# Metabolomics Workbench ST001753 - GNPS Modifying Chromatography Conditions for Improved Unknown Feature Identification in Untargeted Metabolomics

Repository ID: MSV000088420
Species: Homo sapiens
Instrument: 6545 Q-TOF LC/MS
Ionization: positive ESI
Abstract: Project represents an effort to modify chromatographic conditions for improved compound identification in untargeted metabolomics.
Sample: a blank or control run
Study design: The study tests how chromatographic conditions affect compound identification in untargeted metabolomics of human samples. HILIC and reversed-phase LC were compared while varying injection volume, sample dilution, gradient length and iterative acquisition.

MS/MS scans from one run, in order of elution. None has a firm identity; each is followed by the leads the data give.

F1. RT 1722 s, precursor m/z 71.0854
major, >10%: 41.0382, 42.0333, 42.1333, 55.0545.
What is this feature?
Ion formula C5H11+; adduct and structure open. Confidence 0.99.
Peak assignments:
  41.0382 C3H5+ (loss of C2H6)
  55.0545 C4H7+ (loss of CH4)

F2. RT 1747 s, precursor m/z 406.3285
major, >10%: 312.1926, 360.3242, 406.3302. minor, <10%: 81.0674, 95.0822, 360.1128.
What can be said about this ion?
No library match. Formula candidates: C25H44NO3+ (score 0.57, explains 40%). The first would be C25H43NO3 as [M+H]+. Losses from the precursor: CH2O2 to 360.3242.

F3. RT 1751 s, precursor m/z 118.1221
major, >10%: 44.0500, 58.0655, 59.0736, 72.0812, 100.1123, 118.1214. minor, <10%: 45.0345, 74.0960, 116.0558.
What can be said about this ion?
Likely N,N-Diethylethanolamine, CCN(CC)CCO (C6H15NO, [M+H]+). Class: Organonitrogen compounds. Confidence 0.80.
Peak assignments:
  44.0500 C2H6N+ (loss of C4H10O)
  45.0345 C2H5O+ (loss of C4H11N)
  58.0655 C3H8N+ (loss of C3H8O)
  72.0812 C4H10N+ (loss of C2H6O)
  74.0960 C4H12N+ (loss of C2H4O)
  100.1123 C6H14N+ (loss of H2O)
  118.1214 C6H16NO+ precursor
Ranked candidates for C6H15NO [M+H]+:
  N,N-Diethylethanolamine, CCN(CC)CCO, p=0.80
  something else, p=0.20

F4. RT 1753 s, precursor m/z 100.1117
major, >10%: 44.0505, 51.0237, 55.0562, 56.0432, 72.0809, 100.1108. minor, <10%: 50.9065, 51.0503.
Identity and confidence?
Likely formula C6H13N ([M+H]+, ion C6H14N+). Confidence 0.86.
Peak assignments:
  44.0505 C2H6N+ (loss of C4H8)
  72.0809 C4H10N+ (loss of C2H4)

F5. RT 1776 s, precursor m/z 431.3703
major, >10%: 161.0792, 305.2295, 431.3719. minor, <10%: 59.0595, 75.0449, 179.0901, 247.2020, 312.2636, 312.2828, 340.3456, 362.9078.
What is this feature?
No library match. No formula scored well. Fragments with one fitting formula: 75.0449 C3H7O2+, 59.0595 C2H7N2+.

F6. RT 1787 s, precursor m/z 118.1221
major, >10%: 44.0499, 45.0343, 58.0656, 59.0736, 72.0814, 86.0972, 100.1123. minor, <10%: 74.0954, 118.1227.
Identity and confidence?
Likely N,N-Diethylethanolamine, CCN(CC)CCO (C6H15NO, [M+H]+). Class: Organonitrogen compounds. Confidence 0.80.
Peak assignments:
  44.0499 C2H6N+ (loss of C4H10O)
  45.0343 C2H5O+ (loss of C4H11N)
  58.0656 C3H8N+ (loss of C3H8O)
  72.0814 C4H10N+ (loss of C2H6O)
  74.0954 C4H12N+ (loss of C2H4O)
  86.0972 C5H12N+ (loss of CH4O)
  100.1123 C6H14N+ (loss of H2O)
  118.1227 C6H16NO+ precursor
Ranked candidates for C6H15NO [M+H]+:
  N,N-Diethylethanolamine, CCN(CC)CCO, p=0.80
  something else, p=0.20

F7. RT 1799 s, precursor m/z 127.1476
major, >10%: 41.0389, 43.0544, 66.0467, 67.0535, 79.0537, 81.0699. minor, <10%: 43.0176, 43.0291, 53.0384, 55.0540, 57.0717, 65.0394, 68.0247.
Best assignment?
Ion formula C9H19+; adduct and structure open. Much of the strong signal is not assigned to this ion.

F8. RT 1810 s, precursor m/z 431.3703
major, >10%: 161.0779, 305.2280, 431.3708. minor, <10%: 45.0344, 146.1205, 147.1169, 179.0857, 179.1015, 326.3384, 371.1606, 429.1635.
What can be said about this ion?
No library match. No formula scored well. Fragments with one fitting formula: 147.1169 C11H15+, 45.0344 C2H5O+.

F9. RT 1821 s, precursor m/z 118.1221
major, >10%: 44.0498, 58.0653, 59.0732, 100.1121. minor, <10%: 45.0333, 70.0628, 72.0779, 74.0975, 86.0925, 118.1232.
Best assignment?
Likely N,N-Diethylethanolamine, CCN(CC)CCO (C6H15NO, [M+H]+). Class: Organonitrogen compounds. Confidence 0.80.
Peak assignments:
  44.0498 C2H6N+ (loss of C4H10O)
  45.0333 C2H5O+ (loss of C4H11N)
  58.0653 C3H8N+ (loss of C3H8O)
  74.0975 C4H12N+ (loss of C2H4O)
  100.1121 C6H14N+ (loss of H2O)
  118.1232 C6H16NO+ precursor
Ranked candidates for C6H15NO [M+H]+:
  N,N-Diethylethanolamine, CCN(CC)CCO, p=0.80
  something else, p=0.20

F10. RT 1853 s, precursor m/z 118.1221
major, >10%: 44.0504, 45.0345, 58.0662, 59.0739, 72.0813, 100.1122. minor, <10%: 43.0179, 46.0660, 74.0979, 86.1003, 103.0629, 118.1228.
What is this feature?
Likely N,N-Diethylethanolamine, CCN(CC)CCO (C6H15NO, [M+H]+). Class: Organonitrogen compounds. Confidence 0.80.
Peak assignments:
  44.0504 C2H6N+ (loss of C4H10O)
  45.0345 C2H5O+ (loss of C4H11N)
  58.0662 C3H8N+ (loss of C3H8O)
  72.0813 C4H10N+ (loss of C2H6O)
  100.1122 C6H14N+ (loss of H2O)
  118.1228 C6H16NO+ precursor
Ranked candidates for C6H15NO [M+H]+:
  N,N-Diethylethanolamine, CCN(CC)CCO, p=0.80
  something else, p=0.20

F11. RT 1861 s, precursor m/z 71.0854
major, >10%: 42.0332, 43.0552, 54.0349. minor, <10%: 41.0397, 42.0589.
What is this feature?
Ion formula C5H11+; adduct and structure open. Much of the strong signal is not assigned to this ion.

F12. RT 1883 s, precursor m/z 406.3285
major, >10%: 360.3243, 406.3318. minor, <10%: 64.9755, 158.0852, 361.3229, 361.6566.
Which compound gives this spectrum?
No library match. Formula candidates: C25H44NO3+ (score 0.55, explains 54%). The first would be C25H43NO3 as [M+H]+. Losses from the precursor: CH2O2 to 360.3243.

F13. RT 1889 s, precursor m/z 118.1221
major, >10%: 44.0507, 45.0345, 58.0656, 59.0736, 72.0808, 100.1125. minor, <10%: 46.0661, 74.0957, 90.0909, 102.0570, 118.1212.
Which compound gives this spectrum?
Likely N,N-Diethylethanolamine, CCN(CC)CCO (C6H15NO, [M+H]+). Class: Organonitrogen compounds. Confidence 0.80.
Peak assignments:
  45.0345 C2H5O+ (loss of C4H11N)
  58.0656 C3H8N+ (loss of C3H8O)
  72.0808 C4H10N+ (loss of C2H6O)
  74.0957 C4H12N+ (loss of C2H4O)
  90.0909 C4H12NO+ (loss of C2H4)
  100.1125 C6H14N+ (loss of H2O)
Ranked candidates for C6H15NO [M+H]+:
  N,N-Diethylethanolamine, CCN(CC)CCO, p=0.80
  something else, p=0.20

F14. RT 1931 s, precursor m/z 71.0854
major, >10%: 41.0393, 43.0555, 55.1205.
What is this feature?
Ion formula C5H11+; adduct and structure open. Confidence 1.00.
Peak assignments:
  41.0393 C3H5+ (loss of C2H6)

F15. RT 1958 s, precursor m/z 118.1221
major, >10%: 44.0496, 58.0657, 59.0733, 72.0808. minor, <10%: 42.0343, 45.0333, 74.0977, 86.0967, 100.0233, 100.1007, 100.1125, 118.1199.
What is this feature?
Likely N,N-Diethylethanolamine, CCN(CC)CCO (C6H15NO, [M+H]+). Class: Organonitrogen compounds. Confidence 0.79.
Peak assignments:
  42.0343 C2H4N+ (loss of C4H12O)
  44.0496 C2H6N+ (loss of C4H10O)
  58.0657 C3H8N+ (loss of C3H8O)
  72.0808 C4H10N+ (loss of C2H6O)
  100.1125 C6H14N+ (loss of H2O)
Ranked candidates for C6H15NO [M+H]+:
  N,N-Diethylethanolamine, CCN(CC)CCO, p=0.79
  something else, p=0.21
